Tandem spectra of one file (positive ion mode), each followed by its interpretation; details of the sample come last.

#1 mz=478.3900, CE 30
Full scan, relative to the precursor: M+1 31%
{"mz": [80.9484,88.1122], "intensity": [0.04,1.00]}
Ion formula probably C29H52NO4+. Likely class: Steroids and steroid derivatives. Estimated probability 0.71. Retention time: 9.8 min.
Annotated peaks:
m/z 88.1122 C5H14N+

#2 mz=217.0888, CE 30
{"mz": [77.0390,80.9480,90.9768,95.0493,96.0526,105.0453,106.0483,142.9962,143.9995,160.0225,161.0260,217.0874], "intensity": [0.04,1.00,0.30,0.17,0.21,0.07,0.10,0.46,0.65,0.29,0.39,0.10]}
Mass differences fit C4H8 to 161.0260. Low-mass fragments fit 95.0493 C6H7O+. No formula scored well. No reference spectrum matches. Retention time: 9.8 min.

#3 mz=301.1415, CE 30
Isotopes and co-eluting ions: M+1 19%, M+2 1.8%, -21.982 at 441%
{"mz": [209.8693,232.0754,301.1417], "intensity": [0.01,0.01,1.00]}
Ion formula probably C16H22NaO4+. A better scan would help confirm this. Retention time: 9.8 min.

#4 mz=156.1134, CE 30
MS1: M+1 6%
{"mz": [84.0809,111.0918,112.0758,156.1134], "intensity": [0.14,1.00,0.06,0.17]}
Likely formula C7H13N3O ([M+H]+, ion C7H14N3O+). Likely class: Carboxylic acids and derivatives. Estimated probability 0.71. Retention time: 9.8 min.
Annotated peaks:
m/z 84.0809 C5H10N+ loss of C2H4N2O
m/z 111.0918 C6H11N2+ loss of CH3NO
m/z 112.0758 C6H10NO+ loss of CH4N2
m/z 156.1134 precursor

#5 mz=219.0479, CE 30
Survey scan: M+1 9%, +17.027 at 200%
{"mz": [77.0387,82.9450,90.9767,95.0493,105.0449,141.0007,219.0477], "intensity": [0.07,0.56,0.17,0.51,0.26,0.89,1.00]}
Likely Diphenylsulfone, O=S(=O)(c1ccccc1)c1ccccc1 or a close isomer (C12H10O2S, [M+H]+). Likely class: Benzene and substituted derivatives. Estimated probability 0.82. Retention time: 9.8 min.
Annotated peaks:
m/z 77.0387 C6H5+
m/z 95.0493 C6H7O+
m/z 141.0007 C6H5O2S+ loss of C6H6
m/z 219.0477 precursor
Candidates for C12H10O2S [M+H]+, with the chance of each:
45% Diphenylsulfone, O=S(=O)(c1ccccc1)c1ccccc1
55% none of these

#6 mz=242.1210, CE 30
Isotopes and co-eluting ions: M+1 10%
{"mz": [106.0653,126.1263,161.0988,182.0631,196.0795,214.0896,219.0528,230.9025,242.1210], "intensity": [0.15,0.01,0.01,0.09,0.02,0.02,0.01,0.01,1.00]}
Mass differences fit C2H4 to 214.0896, C2H6O to 196.0795. Candidate ion formulas, none certain: C12H20NO2S+ (75% of fragment height). Top candidate: [M+H]+ of C12H19NO2S. Assuming C12H20NO2S+: peaks explained: 214.0896 C10H16NO2S+, 196.0795 C10H14NOS+, 182.0631 C9H12NOS+, 106.0653 C7H8N+. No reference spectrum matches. Retention time: 9.8 min.

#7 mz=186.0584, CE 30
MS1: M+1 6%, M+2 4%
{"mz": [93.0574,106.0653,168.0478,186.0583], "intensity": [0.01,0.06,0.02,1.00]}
Ion formula probably C8H12NO2S+. This spectrum alone may not be enough to confirm it. Estimated probability 0.80. Retention time: 9.9 min.
Annotated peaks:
m/z 93.0574 C6H7N+•
m/z 106.0653 C7H8N+ loss of CH4O2S
m/z 168.0478 C8H10NOS+ loss of H2O
m/z 186.0583 precursor

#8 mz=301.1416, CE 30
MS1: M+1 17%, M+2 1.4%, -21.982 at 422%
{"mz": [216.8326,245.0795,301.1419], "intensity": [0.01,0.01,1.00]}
The ion is C16H22NaO4+. A better scan would help confirm this. Retention time: 9.9 min.

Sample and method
Species: Arabidopsis thaliana
MS platform: Thermo Q Exactive HF hybrid Orbitrap
Run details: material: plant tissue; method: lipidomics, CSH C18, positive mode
Dataset: Arabidopsis Nit1 knockout metabolomics
